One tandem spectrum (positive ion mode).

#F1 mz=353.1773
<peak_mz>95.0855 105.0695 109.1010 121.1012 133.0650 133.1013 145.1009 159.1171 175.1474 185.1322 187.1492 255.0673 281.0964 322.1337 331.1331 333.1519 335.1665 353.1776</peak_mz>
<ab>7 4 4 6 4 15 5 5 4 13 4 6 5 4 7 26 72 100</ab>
<annotation>"C7H11+" "C8H9+" "C8H13+" "C9H13+" "C9H9O+" "" "C11H13+" "" "C13H19+" "C14H17+" "" "C13H8FN4O+" "" "C19H17FN3O+" "" "" "C20H20FN4+" "precursor"</annotation>
Call: Composition C20H22FN4O+; not identified further. This scan alone may not settle the call. Eluted at 6.5 min.

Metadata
Species: Mus musculus
MS platform: Q Exactive
Strain: C57BL/6N
Time: pre sleep deprivation
Sleep: ad libitum
Material: stool
Method: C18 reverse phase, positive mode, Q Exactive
Latitude and longitude as deposited: 42.06 N, 87.67 W
Treatment: MV
Extract: methanol-water (1:1)
Project: ONR Primary - Stool
